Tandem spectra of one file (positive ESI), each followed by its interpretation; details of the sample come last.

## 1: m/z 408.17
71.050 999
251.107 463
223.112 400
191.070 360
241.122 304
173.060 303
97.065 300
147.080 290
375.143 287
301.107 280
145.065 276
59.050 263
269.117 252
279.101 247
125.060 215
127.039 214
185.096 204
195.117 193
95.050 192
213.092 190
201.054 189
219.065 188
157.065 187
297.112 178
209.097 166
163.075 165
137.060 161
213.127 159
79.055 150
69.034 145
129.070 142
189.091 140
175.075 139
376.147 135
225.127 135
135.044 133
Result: Reads as calcium adduct ion (CaC16H33N2O5Cl+). Estimated probability 0.56. Eluted at 2.6 min.

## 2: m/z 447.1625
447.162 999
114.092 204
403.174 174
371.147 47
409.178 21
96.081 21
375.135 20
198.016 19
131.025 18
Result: By mass alone: 114.092 C6H12NO+, 96.081 C6H10N+. No formula scored well. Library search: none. Eluted at 2.6 min.

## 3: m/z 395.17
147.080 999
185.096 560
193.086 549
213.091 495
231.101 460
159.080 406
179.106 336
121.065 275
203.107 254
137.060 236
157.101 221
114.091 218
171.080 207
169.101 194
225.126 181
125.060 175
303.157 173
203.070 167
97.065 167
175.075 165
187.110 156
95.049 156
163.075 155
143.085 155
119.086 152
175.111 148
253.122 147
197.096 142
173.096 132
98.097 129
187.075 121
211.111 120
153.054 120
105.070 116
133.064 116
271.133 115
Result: By mass alone: 169.101 C13H13+, 157.101 C12H13+, 147.080 C10H11O+, 143.085 C11H11+, 125.060 C7H9O2+, 121.065 C8H9O+, 119.086 C9H11+, 114.091 C6H12NO+, 105.070 C8H9+, 98.097 C6H12N+, 97.065 C6H9O+, 95.049 C6H7O+. No formula scored well. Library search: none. Eluted at 2.6 min.

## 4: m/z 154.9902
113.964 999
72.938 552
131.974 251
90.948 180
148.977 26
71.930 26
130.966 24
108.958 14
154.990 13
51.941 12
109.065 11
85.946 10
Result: Reads as inorganic or metal-containing ion. Estimated probability 0.80. Eluted at 2.6 min.

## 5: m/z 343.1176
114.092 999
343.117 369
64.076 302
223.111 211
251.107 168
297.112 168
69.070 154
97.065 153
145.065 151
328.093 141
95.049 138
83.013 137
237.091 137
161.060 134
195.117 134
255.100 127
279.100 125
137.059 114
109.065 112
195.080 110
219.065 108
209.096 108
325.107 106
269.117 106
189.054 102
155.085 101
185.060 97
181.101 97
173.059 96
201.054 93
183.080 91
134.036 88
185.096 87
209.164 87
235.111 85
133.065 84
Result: Reads as calcium adduct ion (CaC12H28O6Cl+). Estimated probability 0.60. Eluted at 2.6 min.

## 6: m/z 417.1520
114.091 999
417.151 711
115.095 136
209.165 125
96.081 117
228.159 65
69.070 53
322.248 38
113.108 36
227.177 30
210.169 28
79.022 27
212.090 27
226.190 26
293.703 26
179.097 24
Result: By mass alone: 114.091 C6H12NO+, 96.081 C6H10N+, 69.070 C5H9+. No formula scored well. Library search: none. Eluted at 2.6 min.

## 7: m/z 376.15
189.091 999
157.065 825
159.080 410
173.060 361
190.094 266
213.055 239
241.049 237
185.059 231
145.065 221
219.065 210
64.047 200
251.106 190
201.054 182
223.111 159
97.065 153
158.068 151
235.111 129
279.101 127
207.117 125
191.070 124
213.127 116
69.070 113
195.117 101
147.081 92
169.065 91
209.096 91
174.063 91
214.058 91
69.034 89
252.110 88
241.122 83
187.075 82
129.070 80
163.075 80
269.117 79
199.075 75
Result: Reads as calcium adduct ion (CaC18H28N2O2S+). Estimated probability 0.62. Eluted at 2.6 min.

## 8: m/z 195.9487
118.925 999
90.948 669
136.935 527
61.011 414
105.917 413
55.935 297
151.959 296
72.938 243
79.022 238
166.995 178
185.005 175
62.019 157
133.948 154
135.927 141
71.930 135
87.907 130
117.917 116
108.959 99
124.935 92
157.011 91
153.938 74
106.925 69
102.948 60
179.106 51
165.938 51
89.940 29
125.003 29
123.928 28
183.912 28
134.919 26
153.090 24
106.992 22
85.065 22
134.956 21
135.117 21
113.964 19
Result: Reads as inorganic or metal-containing ion. Estimated probability 0.80. Eluted at 2.7 min.

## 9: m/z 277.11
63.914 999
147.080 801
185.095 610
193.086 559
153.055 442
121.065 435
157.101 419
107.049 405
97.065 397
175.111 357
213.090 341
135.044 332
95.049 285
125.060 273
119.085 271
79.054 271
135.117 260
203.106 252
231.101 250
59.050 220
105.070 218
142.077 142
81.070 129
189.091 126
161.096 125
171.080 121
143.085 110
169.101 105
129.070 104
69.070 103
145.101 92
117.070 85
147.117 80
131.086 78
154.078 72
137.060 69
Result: By mass alone: 169.101 C13H13+, 157.101 C12H13+, 147.117 C11H15+, 147.080 C10H11O+, 145.101 C11H13+, 135.117 C10H15+, 131.086 C10H11+, 129.070 C10H9+, 125.060 C7H9O2+, 121.065 C8H9O+, 119.085 C9H11+, 117.070 C9H9+, 107.049 C7H7O+, 105.070 C8H9+, 97.065 C6H9O+, 95.049 C6H7O+, 81.070 C6H9+, 79.054 C6H7+, 69.070 C5H9+, 59.050 C3H7O+. No formula scored well. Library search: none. Eluted at 2.7 min.

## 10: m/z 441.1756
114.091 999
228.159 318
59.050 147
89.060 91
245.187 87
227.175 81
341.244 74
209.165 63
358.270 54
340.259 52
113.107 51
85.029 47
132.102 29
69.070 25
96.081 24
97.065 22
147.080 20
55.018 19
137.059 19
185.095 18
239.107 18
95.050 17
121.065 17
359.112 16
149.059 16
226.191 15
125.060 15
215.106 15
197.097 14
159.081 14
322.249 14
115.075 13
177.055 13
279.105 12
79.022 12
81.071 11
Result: By mass alone: 114.091 C6H12NO+, 113.107 C6H13N2+, 89.060 C4H9O2+, 59.050 C3H7O+. No formula scored well. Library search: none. Eluted at 2.7 min.

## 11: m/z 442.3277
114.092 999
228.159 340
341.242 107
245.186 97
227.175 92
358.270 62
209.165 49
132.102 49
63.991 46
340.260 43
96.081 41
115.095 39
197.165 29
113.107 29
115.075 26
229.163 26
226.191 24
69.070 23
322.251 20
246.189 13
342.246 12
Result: By mass alone: 114.092 C6H12NO+. No formula scored well. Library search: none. Eluted at 2.7 min.

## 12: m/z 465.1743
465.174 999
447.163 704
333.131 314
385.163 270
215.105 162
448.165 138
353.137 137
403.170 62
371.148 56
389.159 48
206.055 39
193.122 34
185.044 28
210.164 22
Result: No formula scored well. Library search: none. Eluted at 2.7 min.

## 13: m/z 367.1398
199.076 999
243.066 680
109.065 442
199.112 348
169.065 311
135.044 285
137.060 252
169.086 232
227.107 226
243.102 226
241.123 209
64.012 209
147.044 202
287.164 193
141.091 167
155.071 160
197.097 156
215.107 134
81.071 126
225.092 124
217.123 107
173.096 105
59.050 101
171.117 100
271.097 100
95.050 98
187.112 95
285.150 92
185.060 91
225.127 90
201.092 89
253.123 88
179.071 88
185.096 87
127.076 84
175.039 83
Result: By mass alone: 171.117 C13H15+, 169.086 C9H13O3+, 155.071 C8H11O3+, 141.091 C8H13O2+, 137.060 C8H9O2+, 127.076 C7H11O2+, 109.065 C7H9O+, 81.071 C6H9+. No formula scored well. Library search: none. Eluted at 2.7 min.

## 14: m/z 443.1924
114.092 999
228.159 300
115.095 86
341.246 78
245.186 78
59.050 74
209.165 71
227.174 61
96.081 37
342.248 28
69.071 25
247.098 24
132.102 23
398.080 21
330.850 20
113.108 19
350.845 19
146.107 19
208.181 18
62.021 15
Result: By mass alone: 114.092 C6H12NO+. No formula scored well. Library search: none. Eluted at 2.7 min.

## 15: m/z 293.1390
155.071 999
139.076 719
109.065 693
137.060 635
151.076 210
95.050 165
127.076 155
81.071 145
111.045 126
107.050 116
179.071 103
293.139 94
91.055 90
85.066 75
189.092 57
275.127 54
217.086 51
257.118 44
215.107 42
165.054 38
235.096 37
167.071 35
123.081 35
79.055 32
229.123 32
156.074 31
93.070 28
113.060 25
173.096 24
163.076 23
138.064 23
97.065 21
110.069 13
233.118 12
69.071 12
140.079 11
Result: By mass alone: 155.071 C8H11O3+, 151.076 C9H11O2+, 139.076 C8H11O2+, 137.060 C8H9O2+, 127.076 C7H11O2+, 111.045 C6H7O2+, 109.065 C7H9O+, 107.050 C7H7O+, 95.050 C6H7O+, 91.055 C7H7+. No formula scored well. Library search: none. Eluted at 2.7 min.

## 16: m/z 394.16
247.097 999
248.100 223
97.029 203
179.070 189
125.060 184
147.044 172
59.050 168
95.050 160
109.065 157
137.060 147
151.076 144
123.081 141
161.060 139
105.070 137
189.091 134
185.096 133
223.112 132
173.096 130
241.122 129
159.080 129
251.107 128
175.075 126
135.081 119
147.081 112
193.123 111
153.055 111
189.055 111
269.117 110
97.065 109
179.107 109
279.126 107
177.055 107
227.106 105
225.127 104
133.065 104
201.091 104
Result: By mass alone: 153.055 C8H9O3+, 135.081 C9H11O+, 125.060 C7H9O2+, 123.081 C8H11O+, 109.065 C7H9O+, 105.070 C8H9+, 97.065 C6H9O+, 97.029 C5H5O2+, 95.050 C6H7O+. No formula scored well. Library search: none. Eluted at 2.7 min.

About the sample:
Sample origin: Euphorbiaceae
Mass spectrometer: Q-Exactive Plus
Preparation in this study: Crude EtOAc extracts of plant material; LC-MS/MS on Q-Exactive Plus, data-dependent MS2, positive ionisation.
Extract: ethyl acetate
Setting: New Caledonia
Method: Q-Exactive Plus, ddMS2, positive mode
Material: plant crude extract
Study: New Caledonian Euphorbiaceae part2
